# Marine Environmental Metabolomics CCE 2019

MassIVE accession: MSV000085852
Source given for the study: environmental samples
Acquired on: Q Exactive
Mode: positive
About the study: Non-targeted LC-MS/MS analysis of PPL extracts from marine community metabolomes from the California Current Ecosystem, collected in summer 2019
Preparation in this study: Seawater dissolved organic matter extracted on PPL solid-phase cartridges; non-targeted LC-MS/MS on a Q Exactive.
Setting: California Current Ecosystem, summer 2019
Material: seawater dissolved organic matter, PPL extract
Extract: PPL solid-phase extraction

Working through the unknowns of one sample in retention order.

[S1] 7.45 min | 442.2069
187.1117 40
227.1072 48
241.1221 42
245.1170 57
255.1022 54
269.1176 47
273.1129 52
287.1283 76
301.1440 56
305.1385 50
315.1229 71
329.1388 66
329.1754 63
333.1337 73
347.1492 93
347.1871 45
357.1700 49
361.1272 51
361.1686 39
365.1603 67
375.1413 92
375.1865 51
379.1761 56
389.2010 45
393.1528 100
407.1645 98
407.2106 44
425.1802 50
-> Ion C21H32NO9+, likely [M+NH4]+ of C21H28O9; structure open.
Annotated peaks: 425.1802: C21H29O9+ (NH3 lost); 379.1761: C20H27O7+ (CH5NO2 lost); 365.1603: C19H25O7+ (C2H7NO2 lost); 347.1871: C20H27O5+ (CH5NO4 lost); 347.1492: C19H23O6+ (C2H9NO3 lost); 333.1337: C18H21O6+; 329.1754: C20H25O4+; 329.1388: C19H21O5+; 315.1229: C18H19O5+; 305.1385: C17H21O5+; 301.1440: C18H21O4+; 245.1170: C15H17O3+; 241.1221: C16H17O2+; 227.1072: C15H15O2+; 187.1117: C13H15O+

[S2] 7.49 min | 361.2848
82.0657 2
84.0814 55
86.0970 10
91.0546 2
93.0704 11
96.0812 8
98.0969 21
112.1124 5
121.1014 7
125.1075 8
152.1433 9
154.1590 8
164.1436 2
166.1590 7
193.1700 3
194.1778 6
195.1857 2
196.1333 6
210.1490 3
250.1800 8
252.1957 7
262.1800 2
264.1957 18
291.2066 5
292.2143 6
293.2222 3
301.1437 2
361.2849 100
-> Candidate ion formulas, none certain: C22H37N2O2+ (score 0.76, explains 100%). The first would be C22H36N2O2 as [M+H]+. Assuming C22H37N2O2+: peaks explained: 293.2222 C17H29N2O2+, 291.2066 C17H27N2O2+, 264.1957 C16H26NO2+, 252.1957 C15H26NO2+, 250.1800 C15H24NO2+, 210.1490 C12H20NO2+, 196.1333 C11H18NO2+, 193.1700 C12H21N2+, 166.1590 C11H20N+, 154.1590 C10H20N+, 152.1433 C10H18N+, 125.1075 C7H13N2+, 121.1014 C9H13+, 112.1124 C7H14N+, 98.0969 C6H12N+, 96.0812 C6H10N+, 93.0704 C7H9+, 86.0970 C5H12N+, 84.0814 C5H10N+.

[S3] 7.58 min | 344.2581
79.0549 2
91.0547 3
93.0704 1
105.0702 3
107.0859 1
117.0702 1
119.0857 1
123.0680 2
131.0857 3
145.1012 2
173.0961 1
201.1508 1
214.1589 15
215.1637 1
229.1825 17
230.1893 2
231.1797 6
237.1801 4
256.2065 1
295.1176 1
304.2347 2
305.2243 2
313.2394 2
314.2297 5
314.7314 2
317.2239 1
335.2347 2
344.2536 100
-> By mass alone: 131.0857 C10H11+, 119.0857 C9H11+, 117.0702 C9H9+, 107.0859 C8H11+, 105.0702 C8H9+, 93.0704 C7H9+, 91.0547 C7H7+, 79.0549 C6H7+.

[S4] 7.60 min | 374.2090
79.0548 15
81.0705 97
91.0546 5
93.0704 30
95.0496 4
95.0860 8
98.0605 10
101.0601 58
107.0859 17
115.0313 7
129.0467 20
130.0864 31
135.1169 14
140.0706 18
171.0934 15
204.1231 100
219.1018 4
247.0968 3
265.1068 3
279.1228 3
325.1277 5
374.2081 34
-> Candidate ion formulas, none certain: C18H33NO5P+ (score 0.10, explains 95%). By mass alone: 140.0706 C7H10NO2+, 135.1169 C10H15+, 130.0864 C6H12NO2+, 107.0859 C8H11+, 101.0601 C5H9O2+, 98.0605 C5H8NO+, 95.0860 C7H11+, 93.0704 C7H9+, 81.0705 C6H9+, 79.0548 C6H7+.

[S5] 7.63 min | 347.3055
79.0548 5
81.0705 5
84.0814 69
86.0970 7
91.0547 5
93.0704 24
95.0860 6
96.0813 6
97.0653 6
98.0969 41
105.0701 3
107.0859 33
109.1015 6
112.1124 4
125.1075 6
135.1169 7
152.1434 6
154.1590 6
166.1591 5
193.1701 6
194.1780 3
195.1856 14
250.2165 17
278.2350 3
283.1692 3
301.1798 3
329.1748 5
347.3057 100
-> Candidate ion formulas, none certain: C22H39N2O+ (score 0.76, explains 100%). The first would be C22H38N2O as [M+H]+. Assuming C22H39N2O+: assigned ions: 250.2165 C16H28NO+, 195.1856 C12H23N2+, 193.1701 C12H21N2+, 166.1591 C11H20N+, 154.1590 C10H20N+, 152.1434 C10H18N+, 135.1169 C10H15+, 125.1075 C7H13N2+, 112.1124 C7H14N+, 109.1015 C8H13+, 107.0859 C8H11+, 105.0701 C8H9+, 98.0969 C6H12N+, 97.0653 C6H9O+, 96.0813 C6H10N+, 95.0860 C7H11+, 93.0704 C7H9+, 91.0547 C7H7+, 86.0970 C5H12N+, 84.0814 C5H10N+, 81.0705 C6H9+, 79.0548 C6H7+.

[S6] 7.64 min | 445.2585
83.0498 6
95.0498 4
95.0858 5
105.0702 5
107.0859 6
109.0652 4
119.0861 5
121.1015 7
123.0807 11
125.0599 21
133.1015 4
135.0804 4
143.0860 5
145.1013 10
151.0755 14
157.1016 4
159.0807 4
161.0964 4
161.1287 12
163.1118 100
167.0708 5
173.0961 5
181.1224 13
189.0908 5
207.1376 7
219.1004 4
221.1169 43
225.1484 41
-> Tentative composition C26H37O6+.
Annotated peaks: 225.1484: C13H21O3+; 221.1169: C13H17O3+; 207.1376: C13H19O2+; 189.0908: C12H13O2+; 181.1224: C11H17O2+; 167.0708: C9H11O3+; 163.1118: C11H15O+; 161.0964: C11H13O+; 151.0755: C9H11O2+; 143.0860: C11H11+; 135.0804: C9H11O+; 125.0599: C7H9O2+; 123.0807: C8H11O+; 121.1015: C9H13+; 119.0861: C9H11+; 109.0652: C7H9O+; 107.0859: C8H11+; 105.0702: C8H9+; 95.0858: C7H11+; 83.0498: C5H7O+

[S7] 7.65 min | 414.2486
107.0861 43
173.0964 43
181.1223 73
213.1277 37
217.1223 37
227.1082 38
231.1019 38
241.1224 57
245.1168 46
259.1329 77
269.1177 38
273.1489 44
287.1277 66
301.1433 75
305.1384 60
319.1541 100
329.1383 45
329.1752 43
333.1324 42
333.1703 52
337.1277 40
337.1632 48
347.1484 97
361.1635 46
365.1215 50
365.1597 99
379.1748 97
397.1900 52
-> Ion C21H36NO7+, likely [M+NH4]+ of C21H32O7; structure open. Much of the strong signal is not assigned to this ion.

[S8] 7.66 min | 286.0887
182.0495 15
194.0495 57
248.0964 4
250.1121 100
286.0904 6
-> Ion C11H17ClN5S+, likely [M+H]+ of C11H16ClN5S; structure open.
Annotated peaks: 286.0904: precursor; 250.1121: C11H16N5S+ (HCl lost); 194.0495: C7H8N5S+ (C4H9Cl lost); 182.0495: C6H8N5S+

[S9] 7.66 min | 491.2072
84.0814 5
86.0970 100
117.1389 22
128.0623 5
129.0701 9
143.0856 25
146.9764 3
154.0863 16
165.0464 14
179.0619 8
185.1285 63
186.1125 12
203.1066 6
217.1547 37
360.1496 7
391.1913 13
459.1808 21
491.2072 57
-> Tentative composition C23H37Cl2N2O5+.
Annotated peaks: 491.2072: precursor; 459.1808: C22H33Cl2N2O4+ (CH4O lost); 391.1913: C19H33Cl2N2O2+; 360.1496: C18H28Cl2NO2+; 217.1547: C10H21N2O3+; 203.1066: C13H15O2+; 186.1125: C9H16NO3+; 185.1285: C9H17N2O2+; 179.0619: C11H12Cl+; 165.0464: C10H10Cl+; 154.0863: C8H12NO2+; 143.0856: C11H11+; 129.0701: C10H9+; 117.1389: C6H17N2+; 86.0970: C5H12N+; 84.0814: C5H10N+

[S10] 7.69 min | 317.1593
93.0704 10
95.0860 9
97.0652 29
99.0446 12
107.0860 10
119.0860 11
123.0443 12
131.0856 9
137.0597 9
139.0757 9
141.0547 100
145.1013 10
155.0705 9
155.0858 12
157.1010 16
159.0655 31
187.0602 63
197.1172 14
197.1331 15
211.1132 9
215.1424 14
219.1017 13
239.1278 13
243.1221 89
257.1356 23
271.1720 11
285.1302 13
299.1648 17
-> Tentative composition C15H25O7+.
Annotated peaks: 239.1278: C13H19O4+ (C2H6O3 lost); 219.1017: C13H15O3+ (C2H10O4 lost); 197.1172: C11H17O3+; 187.0602: C8H11O5+; 159.0655: C7H11O4+; 155.0858: C12H11+; 155.0705: C8H11O3+; 141.0547: C7H9O3+; 139.0757: C8H11O2+; 137.0597: C8H9O2+; 131.0856: C10H11+; 123.0443: C7H7O2+; 119.0860: C9H11+; 107.0860: C8H11+; 99.0446: C5H7O2+; 97.0652: C6H9O+; 95.0860: C7H11+; 93.0704: C7H9+

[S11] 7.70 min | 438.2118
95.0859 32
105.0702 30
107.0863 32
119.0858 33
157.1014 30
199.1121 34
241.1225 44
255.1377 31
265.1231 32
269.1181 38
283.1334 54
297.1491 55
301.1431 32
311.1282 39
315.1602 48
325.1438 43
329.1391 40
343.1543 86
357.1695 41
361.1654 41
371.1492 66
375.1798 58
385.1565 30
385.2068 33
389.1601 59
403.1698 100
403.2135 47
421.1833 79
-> Ion C22H32NO8+, likely [M+NH4]+ of C22H28O8; structure open. Class: Prenol lipids.
Annotated peaks: 389.1601: C21H25O7+ (CH7NO lost); 375.1798: C21H27O6+ (CH5NO2 lost); 371.1492: C21H23O6+ (CH9NO2 lost); 361.1654: C20H25O6+ (C2H7NO2 lost); 357.1695: C21H25O5+ (CH7NO3 lost); 343.1543: C20H23O5+ (C2H9NO3 lost); 329.1391: C19H21O5+; 325.1438: C20H21O4+; 315.1602: C19H23O4+; 311.1282: C19H19O4+; 301.1431: C18H21O4+; 297.1491: C19H21O3+; 255.1377: C17H19O2+; 241.1225: C16H17O2+; 199.1121: C14H15O+; 119.0858: C9H11+; 107.0863: C8H11+; 105.0702: C8H9+; 95.0859: C7H11+

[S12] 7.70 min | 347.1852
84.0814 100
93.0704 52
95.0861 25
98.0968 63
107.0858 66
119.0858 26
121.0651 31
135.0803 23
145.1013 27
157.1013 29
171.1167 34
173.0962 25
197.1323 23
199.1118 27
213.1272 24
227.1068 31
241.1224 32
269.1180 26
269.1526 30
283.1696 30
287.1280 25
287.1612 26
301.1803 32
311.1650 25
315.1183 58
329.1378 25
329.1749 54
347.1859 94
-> Mass differences fit H2O to 329.1749, 2 H2O to 311.1650, CH2O2 to 301.1803, CH2O2 + H2O to 283.1696. By mass alone: 171.1167 C13H15+, 121.0651 C8H9O+, 119.0858 C9H11+, 107.0858 C8H11+, 98.0968 C6H12N+, 95.0861 C7H11+, 93.0704 C7H9+, 84.0814 C5H10N+.

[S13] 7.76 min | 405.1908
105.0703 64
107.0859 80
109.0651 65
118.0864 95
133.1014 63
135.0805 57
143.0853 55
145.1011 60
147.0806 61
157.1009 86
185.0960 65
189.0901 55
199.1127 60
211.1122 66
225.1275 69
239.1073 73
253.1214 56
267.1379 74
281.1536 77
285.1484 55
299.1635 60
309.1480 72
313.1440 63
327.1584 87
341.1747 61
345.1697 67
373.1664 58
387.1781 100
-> Ion C22H29O7+, likely [M+H]+ of C22H28O7; structure open.
Annotated peaks: 373.1664: C21H25O6+ (CH4O lost); 345.1697: C20H25O5+ (C2H4O2 lost); 341.1747: C21H25O4+ (CH2O2 + H2O lost); 313.1440: C19H21O4+ (C3H8O3 lost); 285.1484: C18H21O3+; 281.1536: C19H21O2+; 267.1379: C18H19O2+; 239.1073: C16H15O2+; 225.1275: C16H17O+; 211.1122: C15H15O+; 199.1127: C14H15O+; 185.0960: C13H13O+; 147.0806: C10H11O+; 143.0853: C11H11+; 135.0805: C9H11O+; 109.0651: C7H9O+; 107.0859: C8H11+; 105.0703: C8H9+

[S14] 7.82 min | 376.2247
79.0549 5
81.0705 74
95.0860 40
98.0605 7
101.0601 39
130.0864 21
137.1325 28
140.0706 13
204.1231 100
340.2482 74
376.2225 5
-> Mass differences fit HCl to 340.2482. By mass alone: 140.0706 C7H10NO2+, 137.1325 C10H17+, 130.0864 C6H12NO2+, 101.0601 C5H9O2+, 98.0605 C5H8NO+, 95.0860 C7H11+, 81.0705 C6H9+, 79.0549 C6H7+.

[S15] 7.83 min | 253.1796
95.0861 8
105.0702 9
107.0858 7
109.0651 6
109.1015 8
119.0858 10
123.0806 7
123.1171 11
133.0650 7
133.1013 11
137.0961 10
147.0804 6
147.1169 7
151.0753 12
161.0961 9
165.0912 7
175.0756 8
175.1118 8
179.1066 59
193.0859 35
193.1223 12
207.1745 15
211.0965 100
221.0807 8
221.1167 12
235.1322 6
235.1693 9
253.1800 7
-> Ion C15H25O3+, likely [M+H]+ of C15H24O3; structure open.

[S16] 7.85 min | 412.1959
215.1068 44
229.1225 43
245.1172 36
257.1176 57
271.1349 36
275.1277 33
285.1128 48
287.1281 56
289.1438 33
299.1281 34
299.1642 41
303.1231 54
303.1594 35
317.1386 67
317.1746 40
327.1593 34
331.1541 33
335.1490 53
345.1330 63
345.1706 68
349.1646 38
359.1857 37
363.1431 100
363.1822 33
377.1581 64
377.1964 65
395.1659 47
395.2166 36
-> Ion C20H30NO8+, likely [M+NH4]+ of C20H26O8; structure open.
Annotated peaks: 349.1646: C19H25O6+ (CH5NO2 lost); 345.1330: C19H21O6+ (CH9NO2 lost); 335.1490: C18H23O6+ (C2H7NO2 lost); 331.1541: C19H23O5+ (CH7NO3 lost); 317.1746: C19H25O4+ (CH5NO4 lost); 317.1386: C18H21O5+ (C2H9NO3 lost); 303.1594: C18H23O4+; 303.1231: C17H19O5+; 299.1642: C19H23O3+; 299.1281: C18H19O4+; 289.1438: C17H21O4+; 287.1281: C17H19O4+; 285.1128: C17H17O4+; 275.1277: C16H19O4+; 245.1172: C15H17O3+; 229.1225: C15H17O2+; 215.1068: C14H15O2+

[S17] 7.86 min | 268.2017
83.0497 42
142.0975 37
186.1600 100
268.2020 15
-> Tentative composition C14H26N3O2+.
Annotated peaks: 268.2020: precursor; 186.1600: C9H20N3O+ (C5H6O lost); 142.0975: C6H12N3O+; 83.0497: C5H7O+

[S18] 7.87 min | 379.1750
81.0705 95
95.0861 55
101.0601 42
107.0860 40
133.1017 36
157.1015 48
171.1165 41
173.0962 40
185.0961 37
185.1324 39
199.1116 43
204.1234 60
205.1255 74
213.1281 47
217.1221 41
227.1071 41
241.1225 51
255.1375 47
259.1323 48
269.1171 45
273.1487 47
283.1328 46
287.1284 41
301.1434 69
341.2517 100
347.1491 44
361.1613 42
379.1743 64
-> Ion C20H27O7+, likely [M+H]+ of C20H26O7; structure open.
Annotated peaks: 379.1743: precursor; 347.1491: C19H23O6+ (CH4O lost); 301.1434: C18H21O4+ (C2H6O3 lost); 287.1284: C17H19O4+ (C3H8O3 lost); 283.1328: C18H19O3+ (C2H8O4 lost); 273.1487: C17H21O3+; 269.1171: C17H17O3+; 241.1225: C16H17O2+; 227.1071: C15H15O2+; 217.1221: C14H17O2+; 213.1281: C15H17O+; 199.1116: C14H15O+; 185.1324: C14H17+; 185.0961: C13H13O+; 171.1165: C13H15+; 107.0860: C8H11+; 101.0601: C5H9O2+; 95.0861: C7H11+; 81.0705: C6H9+

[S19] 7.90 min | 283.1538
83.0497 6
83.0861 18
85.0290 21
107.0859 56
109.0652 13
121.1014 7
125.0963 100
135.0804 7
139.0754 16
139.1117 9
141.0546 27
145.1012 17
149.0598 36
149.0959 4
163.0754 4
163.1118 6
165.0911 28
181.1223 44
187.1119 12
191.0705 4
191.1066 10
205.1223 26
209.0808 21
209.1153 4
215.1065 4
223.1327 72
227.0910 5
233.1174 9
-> Ion C15H23O5+, likely [M+H]+ of C15H22O5; structure open.
Annotated peaks: 233.1174: C14H17O3+ (CH6O2 lost); 227.0910: C11H15O5+ (C4H8 lost); 223.1327: C13H19O3+ (C2H4O2 lost); 215.1065: C14H15O2+ (CH8O3 lost); 209.0808: C11H13O4+ (C4H10O lost); 205.1223: C13H17O2+ (C2H6O3 lost); 191.1066: C12H15O2+ (C3H8O3 lost); 187.1119: C13H15O+ (C2H8O4 lost); 181.1223: C11H17O2+; 165.0911: C10H13O2+; 163.1118: C11H15O+; 163.0754: C10H11O2+; 149.0959: C10H13O+; 149.0598: C9H9O2+; 141.0546: C7H9O3+; 139.1117: C9H15O+; 139.0754: C8H11O2+; 135.0804: C9H11O+; 125.0963: C8H13O+; 121.1014: C9H13+; 109.0652: C7H9O+; 107.0859: C8H11+; 85.0290: C4H5O2+; 83.0861: C6H11+; 83.0497: C5H7O+
